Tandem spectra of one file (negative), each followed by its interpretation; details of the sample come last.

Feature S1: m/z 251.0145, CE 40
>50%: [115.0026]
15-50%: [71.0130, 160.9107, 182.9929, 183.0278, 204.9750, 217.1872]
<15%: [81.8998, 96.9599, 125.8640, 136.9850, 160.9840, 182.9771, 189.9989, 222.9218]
No confident formula. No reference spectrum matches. The spectrum may be mixed. Retention time: 150 s.

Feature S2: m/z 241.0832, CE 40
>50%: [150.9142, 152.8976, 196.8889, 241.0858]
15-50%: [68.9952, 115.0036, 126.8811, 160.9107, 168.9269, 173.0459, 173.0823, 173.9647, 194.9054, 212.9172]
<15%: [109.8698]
Likely inorganic or metal-containing ion. A better scan would help confirm this. Confidence 0.78. The spectrum may be mixed. Retention time: 152 s.

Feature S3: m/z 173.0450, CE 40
>50%: [85.0284 [C4H5O2- loss of C3H4O3], 115.0026 [C4H3O4- loss of C3H6O], 154.9466]
15-50%: [59.0127 [C2H3O2- loss of C5H6O3], 71.0127 [C3H3O2- loss of C4H6O3], 111.0079 [C5H3O3- loss of C2H6O2], 113.0234 [C5H5O3- loss of C2H4O2], 116.9464, 128.8771, 129.0185 [C5H5O4- loss of C2H4O], 129.0546 [C6H9O3- loss of CO2], 173.0449 [C7H9O5- precursor]]
<15%: [67.0542 [C5H7- loss of C2H2O5], 73.0289 [C3H5O2- loss of C4H4O3], 75.0082 [C2H3O3- loss of C5H6O2], 99.0450 [C5H7O2- loss of C2H2O3], 100.9526, 111.0440 [C6H7O2- loss of CH2O3], 111.0816, 128.9480, 128.9631, 131.0829, 132.9903, 144.9434, 144.9819]
Best ion formula, uncertain: C7H9O5-. Confidence 0.85. The spectrum may be mixed. Retention time: 151 s.

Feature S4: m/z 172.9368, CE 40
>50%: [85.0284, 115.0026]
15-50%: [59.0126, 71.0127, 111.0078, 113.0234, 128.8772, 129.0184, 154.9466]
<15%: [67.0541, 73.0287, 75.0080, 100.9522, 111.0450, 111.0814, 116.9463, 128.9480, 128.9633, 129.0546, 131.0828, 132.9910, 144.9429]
No confident formula. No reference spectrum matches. The spectrum may be mixed. Retention time: 150 s.

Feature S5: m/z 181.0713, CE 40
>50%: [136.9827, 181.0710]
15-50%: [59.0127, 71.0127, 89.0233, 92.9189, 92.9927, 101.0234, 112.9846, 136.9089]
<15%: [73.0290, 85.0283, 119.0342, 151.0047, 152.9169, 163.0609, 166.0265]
The ion is C6H13O6-. Much of the strong signal is not assigned to this ion. The spectrum may be mixed. Retention time: 151 s.

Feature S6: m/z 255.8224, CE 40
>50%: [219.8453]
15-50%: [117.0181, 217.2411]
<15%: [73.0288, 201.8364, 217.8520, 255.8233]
Likely inorganic or metal-containing ion. A better scan would help confirm this. Confidence 0.78. Retention time: 153 s.

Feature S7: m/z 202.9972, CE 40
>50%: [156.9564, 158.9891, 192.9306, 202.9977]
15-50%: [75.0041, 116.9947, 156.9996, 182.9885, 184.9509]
Likely inorganic or metal-containing ion. A better scan would help confirm this. Confidence 0.78. The spectrum may be mixed. Retention time: 150 s.

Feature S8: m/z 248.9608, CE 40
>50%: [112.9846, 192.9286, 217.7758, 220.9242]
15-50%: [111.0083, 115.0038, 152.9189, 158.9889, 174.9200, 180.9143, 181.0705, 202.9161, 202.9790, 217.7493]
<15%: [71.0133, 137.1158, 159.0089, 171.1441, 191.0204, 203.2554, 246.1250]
Likely inorganic or metal-containing ion. Confidence 0.80. The spectrum may be mixed. Retention time: 153 s.

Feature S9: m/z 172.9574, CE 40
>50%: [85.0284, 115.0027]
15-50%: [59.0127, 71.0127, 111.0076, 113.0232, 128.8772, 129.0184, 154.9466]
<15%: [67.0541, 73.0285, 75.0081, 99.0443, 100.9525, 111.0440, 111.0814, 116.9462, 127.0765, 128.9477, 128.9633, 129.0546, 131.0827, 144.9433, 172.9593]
Mass differences fit H2O to 154.9466. No confident formula. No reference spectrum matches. The spectrum may be mixed. Retention time: 150 s.

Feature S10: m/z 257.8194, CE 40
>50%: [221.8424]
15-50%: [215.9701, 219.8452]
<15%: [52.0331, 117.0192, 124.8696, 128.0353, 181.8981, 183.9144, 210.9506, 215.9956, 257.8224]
Likely inorganic or metal-containing ion. Confidence 0.65. The spectrum may be mixed. Retention time: 151 s.

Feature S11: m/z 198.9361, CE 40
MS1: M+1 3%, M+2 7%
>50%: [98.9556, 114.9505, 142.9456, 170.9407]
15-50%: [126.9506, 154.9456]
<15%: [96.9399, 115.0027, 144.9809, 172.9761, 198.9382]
Likely inorganic or metal-containing ion. Confidence 0.80. Retention time: 152 s.

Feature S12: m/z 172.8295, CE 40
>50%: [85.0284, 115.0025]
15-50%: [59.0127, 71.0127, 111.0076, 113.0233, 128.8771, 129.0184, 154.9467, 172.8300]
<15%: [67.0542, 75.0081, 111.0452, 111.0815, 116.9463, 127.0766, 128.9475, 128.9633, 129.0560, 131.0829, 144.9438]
No confident formula. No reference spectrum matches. The spectrum may be mixed. Retention time: 150 s.

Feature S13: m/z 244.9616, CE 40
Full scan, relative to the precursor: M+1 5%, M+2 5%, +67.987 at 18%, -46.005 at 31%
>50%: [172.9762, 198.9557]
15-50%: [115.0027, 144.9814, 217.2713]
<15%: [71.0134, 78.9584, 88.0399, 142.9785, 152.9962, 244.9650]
Likely inorganic or metal-containing ion. Confidence 0.80. Retention time: 153 s.

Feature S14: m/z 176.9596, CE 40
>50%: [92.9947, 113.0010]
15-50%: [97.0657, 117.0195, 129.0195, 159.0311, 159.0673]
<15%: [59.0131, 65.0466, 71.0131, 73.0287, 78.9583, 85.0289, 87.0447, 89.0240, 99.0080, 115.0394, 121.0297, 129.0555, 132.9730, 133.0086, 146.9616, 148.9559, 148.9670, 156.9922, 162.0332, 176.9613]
No confident formula. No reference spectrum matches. The spectrum may be mixed. Retention time: 151 s.

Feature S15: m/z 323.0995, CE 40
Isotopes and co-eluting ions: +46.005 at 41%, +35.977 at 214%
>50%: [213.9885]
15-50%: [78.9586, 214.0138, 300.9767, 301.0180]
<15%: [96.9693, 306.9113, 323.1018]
Best ion formula, uncertain: C12H19O10-. A better scan would help confirm this. Much of the strong signal is not assigned to this ion. Retention time: 152 s.

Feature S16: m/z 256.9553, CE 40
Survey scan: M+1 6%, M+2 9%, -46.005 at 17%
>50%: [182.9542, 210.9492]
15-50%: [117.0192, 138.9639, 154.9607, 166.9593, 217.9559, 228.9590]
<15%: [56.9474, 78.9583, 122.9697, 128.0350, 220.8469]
Likely inorganic or metal-containing ion. Confidence 0.80. Retention time: 150 s.

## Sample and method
Sample origin: Triticum aestivum
Acquired on: Thermo Q Exactive HF-X Orbitrap
Method: negative polarity, C18
Strain: Zhengmai 7698
Extract: 80% methanol
Material: grain
Sample: chromatography: Reversed phase; Thermo Hypersil GOLD C18 (100 x 2.1mm, 1.9um); sample source: wheat grains
Title: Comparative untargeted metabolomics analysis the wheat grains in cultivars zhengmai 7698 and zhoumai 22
